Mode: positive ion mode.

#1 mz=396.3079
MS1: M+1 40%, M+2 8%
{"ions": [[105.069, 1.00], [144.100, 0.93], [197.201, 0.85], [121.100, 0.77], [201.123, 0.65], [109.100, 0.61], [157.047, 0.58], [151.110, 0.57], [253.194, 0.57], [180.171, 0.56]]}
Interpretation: By mass alone: 121.100 C9H13+, 109.100 C8H13+, 105.069 C8H9+. Elutes at 482 s. Collision energy 29.

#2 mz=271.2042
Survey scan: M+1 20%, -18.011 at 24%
{"ions": [[253.192, 1.00], [271.203, 0.96, "C19H27O+ (precursor)"], [109.064, 0.59, "C7H9O+"], [133.100, 0.51, "C10H13+"], [147.116, 0.50, "C11H15+"], [157.100, 0.49, "C12H13+"], [145.100, 0.38, "C11H13+"], [107.085, 0.31, "C8H11+"], [121.098, 0.22], [143.082, 0.20]]}
Interpretation: The ion is C19H27O+. Confidence 1.00. Elutes at 505 s. Collision energy 19.
Ranked candidates for C19H26O [M+H]+: Androstadienoned, CC12C=CCC1C1CCC3=CC(=O)CCC3(C)C1CC2: 0.08; CC12CCC(=O)C=C1CCC1C2CCC23CC2CCC13: 0.05; CC1CC=C2C1CCC1C2CCC2=CC(=O)CCC21C: 0.05; not listed: 0.82

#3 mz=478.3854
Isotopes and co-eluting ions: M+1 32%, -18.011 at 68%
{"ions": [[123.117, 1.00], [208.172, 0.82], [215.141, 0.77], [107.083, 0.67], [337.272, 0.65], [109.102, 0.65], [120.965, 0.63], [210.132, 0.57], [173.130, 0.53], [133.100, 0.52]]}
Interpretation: By mass alone: 133.100 C10H13+. Elutes at 510 s. Collision energy 36.

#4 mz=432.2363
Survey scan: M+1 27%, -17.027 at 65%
{"ions": [[105.068, 1.00, "C8H9+"], [121.063, 0.50, "C8H9O+"], [109.064, 0.42, "C7H9O+"], [119.085, 0.32, "C9H11+"], [181.078, 0.15], [135.116, 0.15, "C10H15+"], [135.081, 0.15, "C9H11O+"], [175.016, 0.14], [129.053, 0.13, "C6H9O3+"], [167.104, 0.13]]}
Interpretation: Ion formula probably C24H34NO6+. The call may need more than this one scan. Confidence 0.75. Elutes at 474 s. Collision energy 32.

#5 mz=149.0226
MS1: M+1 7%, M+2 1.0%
{"ions": [[149.022, 1.00, "C8H5O3+ (precursor)"], [121.028, 0.27, "C7H5O2+ (CO lost)"], [122.030, 0.03]]}
Interpretation: Ion formula probably C8H5O3+. Confidence 0.89. Elutes at 469 s. Collision energy 9.

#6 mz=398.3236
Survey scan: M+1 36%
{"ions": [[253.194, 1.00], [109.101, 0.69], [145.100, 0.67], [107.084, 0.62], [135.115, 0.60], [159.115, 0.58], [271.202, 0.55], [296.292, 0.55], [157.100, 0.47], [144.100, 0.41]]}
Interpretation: By mass alone: 157.100 C12H13+, 109.101 C8H13+, 107.084 C8H11+. Elutes at 508 s. Collision energy 29.4.

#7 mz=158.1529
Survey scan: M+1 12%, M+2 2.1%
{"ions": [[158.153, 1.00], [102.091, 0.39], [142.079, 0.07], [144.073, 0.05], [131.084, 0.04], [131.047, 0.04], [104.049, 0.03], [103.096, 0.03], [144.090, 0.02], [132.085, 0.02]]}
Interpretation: Candidate ion formulas, none certain: C9H20NO+ 0.11. Neutral losses: C4H8 to 102.091. By mass alone: 102.091 C5H12NO+. Elutes at 464 s. Collision energy 10.

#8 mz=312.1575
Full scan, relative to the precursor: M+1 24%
{"ions": [[169.064, 1.00, "C12H9O+"], [112.075, 0.89, "C6H10NO+"], [227.068, 0.89, "C14H11O3+ (C5H11N lost)"], [141.068, 0.63], [199.075, 0.50, "C13H11O2+"], [131.048, 0.48, "C9H7O+"], [197.057, 0.44], [209.115, 0.27], [105.068, 0.18], [109.064, 0.17, "C7H9O+"]]}
Interpretation: Tentatively Piperettine, O=C(C=CC=CC=Cc1ccc2c(c1)OCO2)N1CCCCC1 or a related isomer (C19H21NO3, [M+H]+). Confidence 0.52. Elutes at 502 s. Collision energy 23.
Ranked candidates for C19H21NO3 [M+H]+: Piperettine, O=C(C=CC=CC=Cc1ccc2c(c1)OCO2)N1CCCCC1: 0.38; not listed: 0.62

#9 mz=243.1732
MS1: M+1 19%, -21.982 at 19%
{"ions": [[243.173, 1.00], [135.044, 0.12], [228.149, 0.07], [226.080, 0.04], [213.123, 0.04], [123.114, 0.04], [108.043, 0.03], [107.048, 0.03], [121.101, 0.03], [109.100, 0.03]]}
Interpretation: By mass alone: 121.101 C9H13+, 109.100 C8H13+. Elutes at 493 s. Collision energy 17.

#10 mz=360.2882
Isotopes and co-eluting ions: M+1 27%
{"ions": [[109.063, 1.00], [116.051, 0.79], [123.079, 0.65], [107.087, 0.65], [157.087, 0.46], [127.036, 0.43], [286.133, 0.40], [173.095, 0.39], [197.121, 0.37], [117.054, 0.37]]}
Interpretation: Ion formula probably C23H38NO2+. Some main peaks are unassigned, so the spectrum may be mixed. Elutes at 500 s. Collision energy 26.

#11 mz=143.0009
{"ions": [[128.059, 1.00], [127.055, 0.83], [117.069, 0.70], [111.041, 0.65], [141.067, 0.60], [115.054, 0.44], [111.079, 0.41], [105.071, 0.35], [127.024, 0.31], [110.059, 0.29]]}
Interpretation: No annotation. Elutes at 509 s. Collision energy 9.

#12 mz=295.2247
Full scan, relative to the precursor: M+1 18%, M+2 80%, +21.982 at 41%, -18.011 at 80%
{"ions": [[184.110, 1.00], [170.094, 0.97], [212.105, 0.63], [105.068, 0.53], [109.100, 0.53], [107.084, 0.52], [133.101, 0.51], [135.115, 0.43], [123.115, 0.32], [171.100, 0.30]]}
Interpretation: By mass alone: 135.115 C10H15+, 133.101 C10H13+, 109.100 C8H13+. Elutes at 484 s. Collision energy 21.

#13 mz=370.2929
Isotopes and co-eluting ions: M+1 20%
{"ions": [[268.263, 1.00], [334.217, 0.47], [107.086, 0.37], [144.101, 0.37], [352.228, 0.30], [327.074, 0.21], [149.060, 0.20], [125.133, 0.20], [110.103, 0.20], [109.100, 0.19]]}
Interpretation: Ion formula probably C21H40NO4+. Elutes at 501 s. Collision energy 27.

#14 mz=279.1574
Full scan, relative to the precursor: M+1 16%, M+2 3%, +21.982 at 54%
{"ions": [[149.023, 1.00, "C8H5O3+"], [150.025, 0.05]]}
Interpretation: C16H23O4+; most likely C16H22O4 as [M+H]+. No structure assigned. Likely class: Benzene and substituted derivatives. Confidence 0.99. Elutes at 501 s. Collision energy 20.
Ranked candidates for C16H22O4 [M+H]+: Dibutyl phthalate, CCCCOC(=O)c1ccccc1C(=O)OCCCC: 0.30; Diisobutyl phthalate, CC(C)COC(=O)c1ccccc1C(=O)OCC(C)C: 0.15; MEHP, CCCCC(CC)COC(=O)c1ccccc1C(=O)O: 0.03; not listed: 0.52

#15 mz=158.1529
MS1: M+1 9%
{"ions": [[158.153, 1.00, "C9H20NO+ (precursor)"], [102.091, 0.60, "C5H12NO+ (C4H8 lost)"], [103.052, 0.05], [131.047, 0.05], [105.067, 0.05], [113.071, 0.04], [145.066, 0.03], [141.067, 0.03], [116.108, 0.02]]}
Interpretation: Ion formula probably C9H20NO+. The call may need more than this one scan. Confidence 0.84. Elutes at 500 s. Collision energy 10.

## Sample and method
Source: Homo sapiens
Instrument: Agilent 6550 QTOF
Sample metadata: material: follicular fluid; clinical group: unexplained infertility; method: RPLC positive mode; fertility status: UI; sample source: Follicular fluid
Data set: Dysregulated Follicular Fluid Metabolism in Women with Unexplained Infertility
